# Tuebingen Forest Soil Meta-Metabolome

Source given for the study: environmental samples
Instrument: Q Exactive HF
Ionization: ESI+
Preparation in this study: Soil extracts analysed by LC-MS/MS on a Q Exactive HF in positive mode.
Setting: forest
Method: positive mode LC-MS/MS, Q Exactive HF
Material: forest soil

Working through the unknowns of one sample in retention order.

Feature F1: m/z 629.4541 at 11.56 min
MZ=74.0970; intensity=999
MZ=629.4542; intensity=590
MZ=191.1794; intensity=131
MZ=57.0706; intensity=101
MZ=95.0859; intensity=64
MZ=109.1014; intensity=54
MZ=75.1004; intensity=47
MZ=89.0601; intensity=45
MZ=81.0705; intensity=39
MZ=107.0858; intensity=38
The ion is C40H62NaO4+. This ion alone may not settle the call. Much of the strong signal is not assigned to this ion.

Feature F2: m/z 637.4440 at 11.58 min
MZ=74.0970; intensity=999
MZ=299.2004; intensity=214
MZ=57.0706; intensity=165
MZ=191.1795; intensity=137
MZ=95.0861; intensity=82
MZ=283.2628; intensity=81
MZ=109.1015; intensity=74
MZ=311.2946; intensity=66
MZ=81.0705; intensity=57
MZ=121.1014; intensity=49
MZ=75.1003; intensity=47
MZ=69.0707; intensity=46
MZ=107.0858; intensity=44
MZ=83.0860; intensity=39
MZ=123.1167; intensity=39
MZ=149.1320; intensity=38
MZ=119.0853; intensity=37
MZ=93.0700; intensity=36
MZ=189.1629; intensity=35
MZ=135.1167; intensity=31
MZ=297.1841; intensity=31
Small ions: 109.1015 C8H13+, 95.0861 C7H11+, 81.0705 C6H9+, 74.0970 C4H12N+.

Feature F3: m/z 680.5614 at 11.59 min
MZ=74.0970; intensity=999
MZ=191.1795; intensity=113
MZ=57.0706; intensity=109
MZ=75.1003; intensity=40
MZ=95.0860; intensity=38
Candidate ion formulas, none certain: C44H74NO4+ (71% of fragment height). If C44H74NO4+: fragments: 191.1795 C14H23+, 57.0706 C4H9+.

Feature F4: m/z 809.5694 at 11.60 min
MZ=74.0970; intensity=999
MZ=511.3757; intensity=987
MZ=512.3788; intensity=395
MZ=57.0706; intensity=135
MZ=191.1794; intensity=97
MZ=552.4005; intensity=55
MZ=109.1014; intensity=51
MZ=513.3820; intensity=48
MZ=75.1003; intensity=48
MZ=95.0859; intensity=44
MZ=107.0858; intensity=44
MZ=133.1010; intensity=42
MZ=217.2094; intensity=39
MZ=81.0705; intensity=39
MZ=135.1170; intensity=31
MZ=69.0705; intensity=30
Small ions: 109.1014 C8H13+, 74.0970 C4H12N+.

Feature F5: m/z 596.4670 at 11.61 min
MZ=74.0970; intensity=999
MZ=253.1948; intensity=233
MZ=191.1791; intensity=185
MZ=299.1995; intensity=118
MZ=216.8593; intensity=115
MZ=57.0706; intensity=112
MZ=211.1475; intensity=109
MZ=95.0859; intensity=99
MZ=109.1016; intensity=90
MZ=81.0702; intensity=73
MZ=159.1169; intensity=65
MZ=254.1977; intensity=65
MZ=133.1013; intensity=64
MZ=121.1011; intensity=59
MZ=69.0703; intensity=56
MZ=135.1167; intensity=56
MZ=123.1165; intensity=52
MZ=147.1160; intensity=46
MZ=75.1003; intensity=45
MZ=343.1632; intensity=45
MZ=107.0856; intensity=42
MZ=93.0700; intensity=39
Ion formula probably C38H62NO4+.
Peak assignments: 57.0706: C4H9+; 69.0703: C5H9+; 81.0702: C6H9+; 95.0859: C7H11+; 107.0856: C8H11+; 109.1016: C8H13+; 191.1791: C14H23+; 253.1948: C19H25+

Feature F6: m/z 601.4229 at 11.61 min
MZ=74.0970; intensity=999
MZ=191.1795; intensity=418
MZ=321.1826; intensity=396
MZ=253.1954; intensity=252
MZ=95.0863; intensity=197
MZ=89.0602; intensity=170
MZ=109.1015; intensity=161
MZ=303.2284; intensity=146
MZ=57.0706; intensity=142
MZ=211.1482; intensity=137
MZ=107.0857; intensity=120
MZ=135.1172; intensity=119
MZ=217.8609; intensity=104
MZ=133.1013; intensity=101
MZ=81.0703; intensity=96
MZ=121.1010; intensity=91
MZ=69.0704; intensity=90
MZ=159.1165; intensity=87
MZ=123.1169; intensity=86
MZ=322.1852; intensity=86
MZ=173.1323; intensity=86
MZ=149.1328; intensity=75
Ion formula probably C38H58NaO4+. This ion alone may not settle the call.
Peak assignments: 57.0706: C4H9+; 69.0704: C5H9+; 81.0703: C6H9+; 95.0863: C7H11+; 107.0857: C8H11+; 109.1015: C8H13+; 149.1328: C11H17+; 191.1795: C14H23+; 211.1482: C16H19+; 253.1954: C19H25+; 321.1826: C20H26NaO2+

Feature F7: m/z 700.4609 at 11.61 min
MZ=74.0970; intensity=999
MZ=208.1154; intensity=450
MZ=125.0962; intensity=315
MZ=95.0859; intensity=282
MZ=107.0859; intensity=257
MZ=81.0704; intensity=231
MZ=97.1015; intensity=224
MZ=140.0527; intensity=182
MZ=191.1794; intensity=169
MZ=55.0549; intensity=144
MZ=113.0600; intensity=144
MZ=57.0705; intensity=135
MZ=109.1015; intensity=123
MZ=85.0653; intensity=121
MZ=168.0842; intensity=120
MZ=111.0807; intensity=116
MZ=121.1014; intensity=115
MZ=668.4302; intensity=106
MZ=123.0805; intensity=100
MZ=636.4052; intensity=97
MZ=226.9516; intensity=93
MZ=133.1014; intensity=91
Small ions: 125.0962 C8H13O+, 123.0805 C8H11O+, 113.0600 C6H9O2+, 111.0807 C7H11O+, 109.1015 C8H13+, 107.0859 C8H11+, 97.1015 C7H13+, 95.0859 C7H11+, 85.0653 C5H9O+, 81.0704 C6H9+, 74.0970 C4H12N+.

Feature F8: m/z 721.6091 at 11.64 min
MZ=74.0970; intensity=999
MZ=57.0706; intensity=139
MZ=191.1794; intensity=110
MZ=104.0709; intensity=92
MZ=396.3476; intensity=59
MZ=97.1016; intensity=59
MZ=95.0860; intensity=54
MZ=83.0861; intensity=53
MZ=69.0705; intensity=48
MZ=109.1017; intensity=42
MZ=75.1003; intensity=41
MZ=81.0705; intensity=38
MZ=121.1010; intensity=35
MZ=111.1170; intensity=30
Small ions: 104.0709 C4H10NO2+, 97.1016 C7H13+, 95.0860 C7H11+, 83.0861 C6H11+, 74.0970 C4H12N+. Candidate ion formulas, none certain: C43H81N2O6+ (81% of fragment height).
